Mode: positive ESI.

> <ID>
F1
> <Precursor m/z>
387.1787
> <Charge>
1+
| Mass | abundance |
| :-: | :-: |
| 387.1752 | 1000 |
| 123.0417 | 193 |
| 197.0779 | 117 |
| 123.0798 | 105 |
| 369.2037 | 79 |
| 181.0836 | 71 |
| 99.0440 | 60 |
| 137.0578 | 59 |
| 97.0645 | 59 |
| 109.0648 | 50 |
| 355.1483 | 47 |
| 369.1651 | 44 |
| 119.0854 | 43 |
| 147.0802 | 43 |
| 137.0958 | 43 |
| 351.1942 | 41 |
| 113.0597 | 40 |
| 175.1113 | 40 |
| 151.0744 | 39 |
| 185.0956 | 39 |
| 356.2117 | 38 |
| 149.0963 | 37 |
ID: Small ions: 149.0963 C10H13O+, 147.0802 C10H11O+, 137.0958 C9H13O+, 119.0854 C9H11+, 113.0597 C6H9O2+, 109.0648 C7H9O+, 99.0440 C5H7O2+, 97.0645 C6H9O+. Eluted at 526 s.

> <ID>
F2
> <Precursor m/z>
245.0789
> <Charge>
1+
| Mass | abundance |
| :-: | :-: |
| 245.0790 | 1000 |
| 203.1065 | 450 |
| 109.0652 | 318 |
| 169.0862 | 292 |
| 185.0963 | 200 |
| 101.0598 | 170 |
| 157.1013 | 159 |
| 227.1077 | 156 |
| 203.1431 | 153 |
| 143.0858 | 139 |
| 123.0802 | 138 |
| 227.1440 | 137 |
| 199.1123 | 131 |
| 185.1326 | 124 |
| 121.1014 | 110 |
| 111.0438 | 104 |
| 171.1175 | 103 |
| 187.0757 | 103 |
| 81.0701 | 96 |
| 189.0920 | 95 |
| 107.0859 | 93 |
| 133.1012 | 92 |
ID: Ion formula probably C12H14NaO4+. Estimated probability 0.75. Eluted at 538 s.
Annotated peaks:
- 245.0790 C12H14NaO4+ (precursor)
- 187.0757 C12H11O2+ (loss of H3NaO2)
- 169.0862 C9H13O3+ (loss of C3HNaO)
- 143.0858 C11H11+ (loss of CH3NaO4)
- 133.1012 C10H13+ (loss of C2HNaO4)
- 121.1014 C9H13+ (loss of C3HNaO4)
- 111.0438 C6H7O2+ (loss of C6H7NaO2)
- 109.0652 C7H9O+ (loss of C5H5NaO3)
- 107.0859 C8H11+ (loss of C4H3NaO4)
- 101.0598 C5H9O2+ (loss of C7H5NaO2)
- 81.0701 C6H9+ (loss of C6H5NaO4)

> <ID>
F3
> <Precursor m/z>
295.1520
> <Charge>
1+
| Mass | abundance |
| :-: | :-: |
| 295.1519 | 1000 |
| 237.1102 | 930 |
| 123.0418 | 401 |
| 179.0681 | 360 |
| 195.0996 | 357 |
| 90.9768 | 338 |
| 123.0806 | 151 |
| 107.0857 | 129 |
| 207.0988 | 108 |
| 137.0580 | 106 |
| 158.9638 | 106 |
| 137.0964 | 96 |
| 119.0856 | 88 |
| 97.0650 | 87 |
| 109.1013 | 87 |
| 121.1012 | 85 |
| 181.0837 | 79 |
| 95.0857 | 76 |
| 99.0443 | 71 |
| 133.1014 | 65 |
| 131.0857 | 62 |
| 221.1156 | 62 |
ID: C14H24NaO5+; most likely C14H24O5 as [M+Na]+. No structure assigned. Estimated probability 0.74. Eluted at 546 s.
Annotated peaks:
- 295.1519 C14H24NaO5+ (precursor)
- 237.1102 C11H18NaO4+ (loss of C3H6O)
- 221.1156 C11H18NaO3+ (loss of C3H6O2)
- 207.0988 C10H16NaO3+ (loss of C4H8O2)
- 195.0996 C9H16NaO3+ (loss of C5H8O2)
- 181.0837 C8H14NaO3+ (loss of C6H10O2)
- 179.0681 C8H12NaO3+ (loss of C6H12O2)
- 137.0964 C9H13O+ (loss of C5H11NaO4)
- 137.0580 C6H10NaO2+ (loss of C8H14O3)
- 133.1014 C10H13+ (loss of C4H11NaO5)
- 131.0857 C10H11+ (loss of C4H13NaO5)
- 123.0418 C5H8NaO2+ (loss of C9H16O3)
- 121.1012 C9H13+ (loss of C5H11NaO5)
- 119.0856 C9H11+ (loss of C5H13NaO5)
- 109.1013 C8H13+ (loss of C6H11NaO5)
- 107.0857 C8H11+ (loss of C6H13NaO5)
- 99.0443 C5H7O2+ (loss of C9H17NaO3)
- 97.0650 C6H9O+ (loss of C8H15NaO4)
- 95.0857 C7H11+

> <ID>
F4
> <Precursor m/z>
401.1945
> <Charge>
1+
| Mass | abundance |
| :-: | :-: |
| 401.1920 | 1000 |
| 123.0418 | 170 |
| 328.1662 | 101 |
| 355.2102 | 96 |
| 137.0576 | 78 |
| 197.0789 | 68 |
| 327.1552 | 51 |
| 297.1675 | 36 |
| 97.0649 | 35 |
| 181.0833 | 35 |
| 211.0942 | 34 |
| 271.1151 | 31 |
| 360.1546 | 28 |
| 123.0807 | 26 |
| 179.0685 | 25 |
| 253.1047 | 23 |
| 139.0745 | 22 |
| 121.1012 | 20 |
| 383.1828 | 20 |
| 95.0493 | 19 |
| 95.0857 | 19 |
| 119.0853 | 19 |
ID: Ion formula probably C21H30NaO6+. Estimated probability 0.81. Eluted at 536 s.
Annotated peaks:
- 401.1920 C21H30NaO6+ (precursor)
- 383.1828 C21H28NaO5+ (loss of H2O)
- 360.1546 C18H25NaO6+•
- 297.1675 C14H26NaO5+ (loss of C7H4O)
- 271.1151 C11H20NaO6+ (loss of C10H10)
- 253.1047 C11H18NaO5+ (loss of C10H12O)
- 211.0942 C9H16NaO4+ (loss of C12H14O2)
- 197.0789 C8H14NaO4+
- 181.0833 C8H14NaO3+
- 179.0685 C8H12NaO3+
- 137.0576 C6H10NaO2+
- 123.0418 C5H8NaO2+
- 121.1012 C9H13+
- 119.0853 C9H11+
- 97.0649 C6H9O+
- 95.0857 C7H11+
- 95.0493 C6H7O+

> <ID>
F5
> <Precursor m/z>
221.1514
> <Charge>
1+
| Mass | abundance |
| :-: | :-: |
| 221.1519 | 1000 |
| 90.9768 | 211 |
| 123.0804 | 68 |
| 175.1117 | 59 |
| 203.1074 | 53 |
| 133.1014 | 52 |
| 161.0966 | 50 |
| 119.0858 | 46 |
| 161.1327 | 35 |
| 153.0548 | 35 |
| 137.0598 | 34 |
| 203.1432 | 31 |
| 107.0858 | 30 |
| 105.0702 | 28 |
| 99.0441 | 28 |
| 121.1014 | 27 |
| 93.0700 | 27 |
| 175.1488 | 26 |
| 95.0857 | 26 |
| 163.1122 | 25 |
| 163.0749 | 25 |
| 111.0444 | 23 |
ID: C12H22NaO2+; most likely C12H22O2 as [M+Na]+. No structure assigned. Eluted at 523 s.

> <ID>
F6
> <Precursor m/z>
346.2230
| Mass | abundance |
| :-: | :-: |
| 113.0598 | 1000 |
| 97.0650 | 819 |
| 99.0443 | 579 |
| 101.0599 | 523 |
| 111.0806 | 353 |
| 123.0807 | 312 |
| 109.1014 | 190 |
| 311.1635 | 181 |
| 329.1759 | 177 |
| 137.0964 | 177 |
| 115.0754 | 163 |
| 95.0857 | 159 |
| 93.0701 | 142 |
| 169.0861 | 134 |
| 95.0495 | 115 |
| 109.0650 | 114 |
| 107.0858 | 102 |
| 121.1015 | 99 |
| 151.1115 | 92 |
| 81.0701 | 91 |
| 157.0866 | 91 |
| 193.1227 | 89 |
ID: C17H32NO6+; most likely C17H28O6 as [M+NH4]+. No structure assigned. Estimated probability 0.87. Eluted at 520 s.
Annotated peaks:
- 169.0861 C9H13O3+ (loss of C8H19NO3)
- 157.0866 C8H13O3+ (loss of C9H19NO3)
- 151.1115 C10H15O+ (loss of C7H17NO5)
- 137.0964 C9H13O+
- 121.1015 C9H13+
- 115.0754 C6H11O2+
- 113.0598 C6H9O2+
- 111.0806 C7H11O+
- 109.1014 C8H13+
- 109.0650 C7H9O+
- 107.0858 C8H11+
- 101.0599 C5H9O2+
- 99.0443 C5H7O2+
- 97.0650 C6H9O+
- 95.0857 C7H11+
- 95.0495 C6H7O+
- 93.0701 C7H9+
- 81.0701 C6H9+

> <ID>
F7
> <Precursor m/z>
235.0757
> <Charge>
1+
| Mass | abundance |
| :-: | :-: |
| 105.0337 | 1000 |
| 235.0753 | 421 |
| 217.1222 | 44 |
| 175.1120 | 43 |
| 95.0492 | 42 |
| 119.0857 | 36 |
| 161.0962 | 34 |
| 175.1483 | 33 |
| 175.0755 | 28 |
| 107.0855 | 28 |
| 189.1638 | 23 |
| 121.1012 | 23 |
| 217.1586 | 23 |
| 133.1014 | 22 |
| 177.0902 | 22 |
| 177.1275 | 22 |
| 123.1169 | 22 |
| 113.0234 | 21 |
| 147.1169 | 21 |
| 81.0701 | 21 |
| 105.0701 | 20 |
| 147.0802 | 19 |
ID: Ion formula probably C16H11O2+. Estimated probability 0.52. Eluted at 544 s.
Annotated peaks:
- 235.0753 C16H11O2+ (precursor)
- 105.0337 C7H5O+ (loss of C9H6O)

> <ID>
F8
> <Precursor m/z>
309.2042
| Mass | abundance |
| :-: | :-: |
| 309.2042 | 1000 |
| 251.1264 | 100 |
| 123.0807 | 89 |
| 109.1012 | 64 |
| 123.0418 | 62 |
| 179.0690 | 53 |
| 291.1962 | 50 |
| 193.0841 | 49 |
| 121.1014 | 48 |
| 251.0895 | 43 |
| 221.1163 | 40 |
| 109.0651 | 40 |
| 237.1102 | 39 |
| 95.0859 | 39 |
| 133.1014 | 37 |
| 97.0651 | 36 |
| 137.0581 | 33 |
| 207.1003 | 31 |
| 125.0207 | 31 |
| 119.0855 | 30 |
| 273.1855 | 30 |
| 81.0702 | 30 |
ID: Ion formula probably C16H30NaO4+. Estimated probability 0.81. Eluted at 550 s.
Annotated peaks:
- 309.2042 C16H30NaO4+ (precursor)
- 251.1264 C12H20NaO4+ (loss of C4H10)
- 237.1102 C11H18NaO4+ (loss of C5H12)
- 207.1003 C10H16NaO3+ (loss of C6H14O)
- 193.0841 C9H14NaO3+ (loss of C7H16O)
- 179.0690 C8H12NaO3+ (loss of C8H18O)
- 137.0581 C6H10NaO2+ (loss of C10H20O2)
- 133.1014 C10H13+ (loss of C6H17NaO4)
- 125.0207 C4H6NaO3+ (loss of C12H24O)
- 123.0418 C5H8NaO2+ (loss of C11H22O2)
- 121.1014 C9H13+ (loss of C7H17NaO4)
- 119.0855 C9H11+ (loss of C7H19NaO4)
- 109.1012 C8H13+
- 109.0651 C7H9O+
- 97.0651 C6H9O+
- 95.0859 C7H11+
- 81.0702 C6H9+

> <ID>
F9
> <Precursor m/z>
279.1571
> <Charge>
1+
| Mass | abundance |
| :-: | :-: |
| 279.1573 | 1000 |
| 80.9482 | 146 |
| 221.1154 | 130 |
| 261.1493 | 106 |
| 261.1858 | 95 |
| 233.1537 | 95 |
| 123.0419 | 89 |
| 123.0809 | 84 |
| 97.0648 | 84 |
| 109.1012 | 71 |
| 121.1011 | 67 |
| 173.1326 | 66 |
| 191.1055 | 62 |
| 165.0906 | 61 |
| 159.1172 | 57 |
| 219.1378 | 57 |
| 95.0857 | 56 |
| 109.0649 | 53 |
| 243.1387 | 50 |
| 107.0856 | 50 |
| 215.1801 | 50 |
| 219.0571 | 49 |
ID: Ion formula probably C14H24NaO4+. A better scan would help confirm this. Estimated probability 0.72. Eluted at 525 s.
Annotated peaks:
- 279.1573 C14H24NaO4+ (precursor)
- 221.1154 C11H18NaO3+ (loss of C3H6O)
- 219.1378 C14H19O2+ (loss of H5NaO2)
- 173.1326 C13H17+ (loss of CH7NaO4)
- 165.0906 C10H13O2+ (loss of C4H11NaO2)
- 159.1172 C12H15+ (loss of C2H9NaO4)
- 123.0419 C5H8NaO2+ (loss of C9H16O2)
- 121.1011 C9H13+ (loss of C5H11NaO4)
- 109.1012 C8H13+ (loss of C6H11NaO4)
- 109.0649 C7H9O+ (loss of C7H15NaO3)
- 107.0856 C8H11+ (loss of C6H13NaO4)
- 97.0648 C6H9O+ (loss of C8H15NaO3)
- 95.0857 C7H11+ (loss of C7H13NaO4)

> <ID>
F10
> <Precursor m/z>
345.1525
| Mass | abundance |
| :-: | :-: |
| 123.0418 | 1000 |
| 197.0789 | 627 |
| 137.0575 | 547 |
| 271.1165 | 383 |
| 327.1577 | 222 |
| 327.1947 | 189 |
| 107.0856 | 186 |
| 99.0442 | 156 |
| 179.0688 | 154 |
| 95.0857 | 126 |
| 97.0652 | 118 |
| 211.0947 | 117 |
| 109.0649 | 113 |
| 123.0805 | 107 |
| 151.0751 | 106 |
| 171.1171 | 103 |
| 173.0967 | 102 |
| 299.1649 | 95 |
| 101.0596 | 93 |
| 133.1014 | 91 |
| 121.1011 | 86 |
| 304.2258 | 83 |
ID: Ion formula probably C14H26NaO8+. Another ion of the same compound would help confirm this. Estimated probability 0.86. Eluted at 540 s.
Annotated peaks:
- 271.1165 C11H20NaO6+ (loss of C3H6O2)
- 211.0947 C9H16NaO4+ (loss of C5H10O4)
- 197.0789 C8H14NaO4+ (loss of C6H12O4)
- 179.0688 C8H12NaO3+ (loss of C6H14O5)
- 173.0967 C12H13O+ (loss of C2H13NaO7)
- 171.1171 C13H15+ (loss of CH11NaO8)
- 151.0751 C9H11O2+ (loss of C5H15NaO6)
- 137.0575 C6H10NaO2+
- 133.1014 C10H13+
- 123.0418 C5H8NaO2+
- 121.1011 C9H13+
- 109.0649 C7H9O+
- 107.0856 C8H11+
- 101.0596 C5H9O2+
- 99.0442 C5H7O2+
- 97.0652 C6H9O+
- 95.0857 C7H11+

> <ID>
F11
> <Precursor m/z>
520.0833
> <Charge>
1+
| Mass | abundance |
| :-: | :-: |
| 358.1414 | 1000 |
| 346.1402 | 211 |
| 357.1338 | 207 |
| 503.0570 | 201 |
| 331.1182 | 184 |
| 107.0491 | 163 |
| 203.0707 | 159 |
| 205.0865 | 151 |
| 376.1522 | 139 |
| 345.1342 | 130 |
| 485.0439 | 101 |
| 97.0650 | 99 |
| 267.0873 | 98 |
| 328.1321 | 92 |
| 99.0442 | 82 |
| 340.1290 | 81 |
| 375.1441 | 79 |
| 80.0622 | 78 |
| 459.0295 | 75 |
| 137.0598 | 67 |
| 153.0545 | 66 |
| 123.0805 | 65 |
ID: Losses from the precursor: NH3 to 503.0570. Small ions: 153.0545 C8H9O3+, 137.0598 C8H9O2+, 107.0491 C7H7O+, 99.0442 C5H7O2+, 97.0650 C6H9O+. Eluted at 533 s.

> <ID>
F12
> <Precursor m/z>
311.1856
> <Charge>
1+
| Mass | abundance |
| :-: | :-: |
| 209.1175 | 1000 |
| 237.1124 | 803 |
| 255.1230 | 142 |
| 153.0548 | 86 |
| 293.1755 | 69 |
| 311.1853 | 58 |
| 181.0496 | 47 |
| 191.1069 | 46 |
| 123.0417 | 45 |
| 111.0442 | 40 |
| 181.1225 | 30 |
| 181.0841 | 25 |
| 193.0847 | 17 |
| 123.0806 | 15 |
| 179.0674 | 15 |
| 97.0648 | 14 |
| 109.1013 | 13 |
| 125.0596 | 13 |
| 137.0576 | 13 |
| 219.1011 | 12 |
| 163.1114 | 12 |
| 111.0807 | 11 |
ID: C17H27O5+; most likely C17H26O5 as [M+H]+. No structure assigned. Estimated probability 0.83. Eluted at 555 s.
Annotated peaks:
- 311.1853 C17H27O5+ (precursor)
- 293.1755 C17H25O4+ (loss of H2O)
- 255.1230 C13H19O5+ (loss of C4H8)
- 237.1124 C13H17O4+ (loss of C4H10O)
- 209.1175 C12H17O3+ (loss of C5H10O2)
- 191.1069 C12H15O2+ (loss of C5H12O3)
- 181.0496 C9H9O4+ (loss of C8H18O)
- 153.0548 C8H9O3+ (loss of C9H18O2)
- 111.0442 C6H7O2+

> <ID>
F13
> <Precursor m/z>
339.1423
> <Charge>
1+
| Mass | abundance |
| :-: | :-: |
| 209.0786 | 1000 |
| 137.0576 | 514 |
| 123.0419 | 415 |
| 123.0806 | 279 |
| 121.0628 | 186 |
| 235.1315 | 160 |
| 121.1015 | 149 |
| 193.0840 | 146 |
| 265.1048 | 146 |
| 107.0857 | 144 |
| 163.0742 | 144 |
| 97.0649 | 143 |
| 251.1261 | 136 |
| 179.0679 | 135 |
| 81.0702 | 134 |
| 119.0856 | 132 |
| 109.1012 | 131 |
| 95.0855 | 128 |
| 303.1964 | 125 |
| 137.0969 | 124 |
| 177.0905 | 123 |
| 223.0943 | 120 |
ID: Losses from the precursor: C6H10O4 to 193.0840. Small ions: 121.1015 C9H13+, 119.0856 C9H11+, 109.1012 C8H13+, 107.0857 C8H11+, 97.0649 C6H9O+, 95.0855 C7H11+, 81.0702 C6H9+. Eluted at 539 s.

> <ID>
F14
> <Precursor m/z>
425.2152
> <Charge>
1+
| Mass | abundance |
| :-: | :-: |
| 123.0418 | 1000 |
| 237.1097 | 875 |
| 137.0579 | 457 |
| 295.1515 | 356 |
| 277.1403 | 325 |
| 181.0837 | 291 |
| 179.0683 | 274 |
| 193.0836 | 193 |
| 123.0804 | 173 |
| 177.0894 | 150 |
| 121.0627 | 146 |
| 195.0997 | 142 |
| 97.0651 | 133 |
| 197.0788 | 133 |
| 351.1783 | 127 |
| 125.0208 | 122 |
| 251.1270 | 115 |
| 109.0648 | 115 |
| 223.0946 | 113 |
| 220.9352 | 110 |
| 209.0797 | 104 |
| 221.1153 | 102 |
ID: C20H34NaO8+; most likely C20H34O8 as [M+Na]+. No structure assigned. Estimated probability 0.89. Eluted at 532 s.
Annotated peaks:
- 351.1783 C17H28NaO6+ (loss of C3H6O2)
- 295.1515 C14H24NaO5+ (loss of C6H10O3)
- 237.1097 C11H18NaO4+ (loss of C9H16O4)
- 223.0946 C10H16NaO4+
- 221.1153 C11H18NaO3+
- 209.0797 C9H14NaO4+
- 197.0788 C8H14NaO4+
- 195.0997 C9H16NaO3+
- 193.0836 C9H14NaO3+
- 181.0837 C8H14NaO3+
- 179.0683 C8H12NaO3+
- 177.0894 C9H14NaO2+
- 137.0579 C6H10NaO2+
- 125.0208 C4H6NaO3+
- 123.0418 C5H8NaO2+
- 121.0627 C6H10NaO+
- 109.0648 C7H9O+
- 97.0651 C6H9O+

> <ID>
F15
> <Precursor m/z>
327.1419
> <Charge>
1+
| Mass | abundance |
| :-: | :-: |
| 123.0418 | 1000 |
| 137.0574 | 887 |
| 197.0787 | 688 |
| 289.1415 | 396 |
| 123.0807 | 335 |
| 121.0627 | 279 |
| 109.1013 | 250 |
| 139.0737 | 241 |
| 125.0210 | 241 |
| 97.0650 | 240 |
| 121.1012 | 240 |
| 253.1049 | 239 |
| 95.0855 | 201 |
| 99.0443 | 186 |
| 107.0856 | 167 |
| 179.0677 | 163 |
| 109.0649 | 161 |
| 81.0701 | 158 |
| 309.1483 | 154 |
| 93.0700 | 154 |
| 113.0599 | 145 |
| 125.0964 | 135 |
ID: Ion formula probably C14H24NaO7+. Estimated probability 0.62. Eluted at 556 s.
Annotated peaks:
- 253.1049 C11H18NaO5+ (loss of C3H6O2)
- 197.0787 C8H14NaO4+ (loss of C6H10O3)
- 179.0677 C8H12NaO3+ (loss of C6H12O4)
- 139.0737 C6H12NaO2+ (loss of C8H12O5)
- 137.0574 C6H10NaO2+ (loss of C8H14O5)
- 125.0964 C8H13O+
- 125.0210 C4H6NaO3+
- 123.0418 C5H8NaO2+
- 121.1012 C9H13+
- 121.0627 C6H10NaO+
- 113.0599 C6H9O2+
- 109.1013 C8H13+
- 109.0649 C7H9O+
- 107.0856 C8H11+
- 99.0443 C5H7O2+
- 97.0650 C6H9O+
- 95.0855 C7H11+
- 93.0700 C7H9+
- 81.0701 C6H9+

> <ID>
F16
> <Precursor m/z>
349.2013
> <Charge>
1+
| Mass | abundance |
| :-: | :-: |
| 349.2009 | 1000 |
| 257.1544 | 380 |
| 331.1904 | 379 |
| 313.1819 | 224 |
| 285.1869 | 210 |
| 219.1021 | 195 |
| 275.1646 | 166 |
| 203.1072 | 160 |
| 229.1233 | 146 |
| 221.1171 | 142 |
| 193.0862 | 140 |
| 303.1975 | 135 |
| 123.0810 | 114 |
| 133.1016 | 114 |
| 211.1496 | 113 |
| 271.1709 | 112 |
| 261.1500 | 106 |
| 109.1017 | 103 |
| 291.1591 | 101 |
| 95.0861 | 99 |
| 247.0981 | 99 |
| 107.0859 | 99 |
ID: C20H29O5+; most likely C20H28O5 as [M+H]+. No structure assigned. Estimated probability 0.87. Eluted at 534 s.
Annotated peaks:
- 349.2009 C20H29O5+ (precursor)
- 331.1904 C20H27O4+ (loss of H2O)
- 291.1591 C17H23O4+ (loss of C3H6O)
- 275.1646 C17H23O3+ (loss of C3H6O2)
- 257.1544 C17H21O2+ (loss of C3H8O3)
- 229.1233 C15H17O2+ (loss of C5H12O3)
- 221.1171 C13H17O3+ (loss of C7H12O2)
- 219.1021 C13H15O3+ (loss of C7H14O2)
- 203.1072 C13H15O2+ (loss of C7H14O3)
- 193.0862 C11H13O3+ (loss of C9H16O2)
- 133.1016 C10H13+
- 109.1017 C8H13+
- 107.0859 C8H11+
- 95.0861 C7H11+

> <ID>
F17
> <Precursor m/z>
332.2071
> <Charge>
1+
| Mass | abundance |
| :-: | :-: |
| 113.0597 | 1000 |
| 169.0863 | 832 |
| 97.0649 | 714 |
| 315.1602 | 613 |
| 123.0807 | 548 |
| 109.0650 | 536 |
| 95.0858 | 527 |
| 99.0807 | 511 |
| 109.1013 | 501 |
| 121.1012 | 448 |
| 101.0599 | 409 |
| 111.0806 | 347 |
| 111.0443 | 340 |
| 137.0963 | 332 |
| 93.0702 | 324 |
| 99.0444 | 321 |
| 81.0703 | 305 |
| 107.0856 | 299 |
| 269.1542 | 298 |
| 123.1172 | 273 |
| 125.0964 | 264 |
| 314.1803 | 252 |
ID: Ion formula probably C16H30NO6+. Estimated probability 0.57. Eluted at 520 s.
Annotated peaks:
- 169.0863 C9H13O3+ (loss of C7H17NO3)
- 137.0963 C9H13O+ (loss of C7H17NO5)
- 125.0964 C8H13O+
- 123.1172 C9H15+
- 121.1012 C9H13+
- 113.0597 C6H9O2+
- 111.0806 C7H11O+
- 111.0443 C6H7O2+
- 109.1013 C8H13+
- 109.0650 C7H9O+
- 107.0856 C8H11+
- 101.0599 C5H9O2+
- 99.0807 C6H11O+
- 99.0444 C5H7O2+
- 97.0649 C6H9O+
- 95.0858 C7H11+
- 93.0702 C7H9+
- 81.0703 C6H9+

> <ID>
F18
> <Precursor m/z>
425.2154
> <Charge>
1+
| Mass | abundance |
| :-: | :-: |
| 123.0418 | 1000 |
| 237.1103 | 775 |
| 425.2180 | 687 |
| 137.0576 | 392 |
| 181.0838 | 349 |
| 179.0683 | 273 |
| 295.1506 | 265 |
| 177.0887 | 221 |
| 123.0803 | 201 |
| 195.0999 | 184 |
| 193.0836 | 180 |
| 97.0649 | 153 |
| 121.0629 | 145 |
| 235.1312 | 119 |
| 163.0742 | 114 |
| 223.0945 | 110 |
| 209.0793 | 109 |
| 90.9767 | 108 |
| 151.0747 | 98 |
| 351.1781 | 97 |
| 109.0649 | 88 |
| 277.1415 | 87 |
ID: Small ions: 109.0649 C7H9O+, 97.0649 C6H9O+. Formula candidates: C20H34NaO8+ 0.25. Eluted at 556 s.

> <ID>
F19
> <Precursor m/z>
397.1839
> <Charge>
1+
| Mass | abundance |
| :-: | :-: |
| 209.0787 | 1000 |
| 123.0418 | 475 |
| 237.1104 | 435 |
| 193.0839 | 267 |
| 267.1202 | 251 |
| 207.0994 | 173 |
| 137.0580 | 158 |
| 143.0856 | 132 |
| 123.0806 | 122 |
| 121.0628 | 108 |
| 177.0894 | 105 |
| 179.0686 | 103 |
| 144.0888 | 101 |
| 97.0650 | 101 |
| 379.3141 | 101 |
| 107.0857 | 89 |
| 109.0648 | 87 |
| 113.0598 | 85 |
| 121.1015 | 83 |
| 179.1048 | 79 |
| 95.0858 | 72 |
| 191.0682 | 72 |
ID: Small ions: 143.0856 C11H11+, 121.1015 C9H13+, 113.0598 C6H9O2+, 109.0648 C7H9O+, 107.0857 C8H11+, 97.0650 C6H9O+, 95.0858 C7H11+. Formula candidates: C18H30NaO8+ 0.29. Eluted at 531 s.

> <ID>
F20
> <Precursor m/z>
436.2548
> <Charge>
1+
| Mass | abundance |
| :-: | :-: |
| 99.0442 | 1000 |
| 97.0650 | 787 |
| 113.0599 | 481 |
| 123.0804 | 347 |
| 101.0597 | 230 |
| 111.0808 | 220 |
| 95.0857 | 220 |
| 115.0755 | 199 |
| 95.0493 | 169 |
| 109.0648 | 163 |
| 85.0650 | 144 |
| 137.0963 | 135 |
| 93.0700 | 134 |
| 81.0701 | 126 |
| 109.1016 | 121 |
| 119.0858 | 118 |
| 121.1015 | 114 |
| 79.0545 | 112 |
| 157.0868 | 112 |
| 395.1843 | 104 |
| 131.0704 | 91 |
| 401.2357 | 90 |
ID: C20H38NO9+; most likely C20H34O9 as [M+NH4]+. No structure assigned. Estimated probability 0.86. Eluted at 554 s.
Annotated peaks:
- 157.0868 C8H13O3+
- 137.0963 C9H13O+
- 131.0704 C6H11O3+
- 121.1015 C9H13+
- 119.0858 C9H11+
- 115.0755 C6H11O2+
- 113.0599 C6H9O2+
- 111.0808 C7H11O+
- 109.1016 C8H13+
- 109.0648 C7H9O+
- 101.0597 C5H9O2+
- 99.0442 C5H7O2+
- 97.0650 C6H9O+
- 95.0857 C7H11+
- 95.0493 C6H7O+
- 93.0700 C7H9+
- 85.0650 C5H9O+
- 81.0701 C6H9+
- 79.0545 C6H7+

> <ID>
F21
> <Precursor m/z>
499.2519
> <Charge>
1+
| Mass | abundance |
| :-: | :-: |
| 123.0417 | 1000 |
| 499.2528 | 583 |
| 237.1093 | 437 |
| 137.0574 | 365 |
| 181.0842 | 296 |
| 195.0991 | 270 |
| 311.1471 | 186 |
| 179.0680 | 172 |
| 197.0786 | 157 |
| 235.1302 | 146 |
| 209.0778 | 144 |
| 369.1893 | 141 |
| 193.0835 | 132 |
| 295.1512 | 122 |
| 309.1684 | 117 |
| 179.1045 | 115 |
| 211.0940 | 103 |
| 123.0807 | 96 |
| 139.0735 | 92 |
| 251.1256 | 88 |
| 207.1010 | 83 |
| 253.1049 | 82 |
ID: Ion formula probably C23H40NaO10+. Estimated probability 0.75. Eluted at 553 s.
Annotated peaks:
- 499.2528 C23H40NaO10+ (precursor)
- 369.1893 C17H30NaO7+ (loss of C6H10O3)
- 311.1471 C14H24NaO6+ (loss of C9H16O4)
- 309.1684 C15H26NaO5+ (loss of C8H14O5)
- 295.1512 C14H24NaO5+
- 253.1049 C11H18NaO5+
- 251.1256 C12H20NaO4+
- 237.1093 C11H18NaO4+
- 235.1302 C12H20NaO3+
- 211.0940 C9H16NaO4+
- 209.0778 C9H14NaO4+
- 207.1010 C12H15O3+
- 197.0786 C8H14NaO4+
- 195.0991 C9H16NaO3+
- 193.0835 C9H14NaO3+
- 181.0842 C8H14NaO3+
- 179.1045 C9H16NaO2+
- 179.0680 C8H12NaO3+
- 139.0735 C6H12NaO2+
- 137.0574 C6H10NaO2+
- 123.0417 C5H8NaO2+

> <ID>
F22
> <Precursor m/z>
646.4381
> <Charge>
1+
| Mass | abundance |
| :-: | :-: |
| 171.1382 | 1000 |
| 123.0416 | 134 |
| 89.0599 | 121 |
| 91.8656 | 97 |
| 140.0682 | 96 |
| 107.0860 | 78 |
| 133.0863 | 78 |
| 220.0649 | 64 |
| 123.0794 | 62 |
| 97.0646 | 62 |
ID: Tentatively CCCCCCCC(=O)OCCOCCOCCOCCOCCOCCOCCOCCOCCOCCOCCO (C30H60O13, [M+NH4]+). Estimated probability 0.69. Eluted at 560 s.
Annotated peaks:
- 171.1382 C10H19O2+
- 133.0863 C6H13O3+
- 107.0860 C8H11+
- 97.0646 C6H9O+
- 89.0599 C4H9O2+
Candidates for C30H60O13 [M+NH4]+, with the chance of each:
- CCCCCCCC(=O)OCCOCCOCCOCCOCCOCCOCCOCCOCCOCCOCCO, p=69%
- CCCCC(CC)C(=O)OCCOCCOCCOCCOCCOCCOCCOCCOCCOCCOCCO, p=7%
- none of these, p=24%

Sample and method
Source given for the study: environmental samples
MS platform: Q Exactive
Extract: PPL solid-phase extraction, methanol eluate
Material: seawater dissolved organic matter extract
Setting: dark incubation experiment
Project: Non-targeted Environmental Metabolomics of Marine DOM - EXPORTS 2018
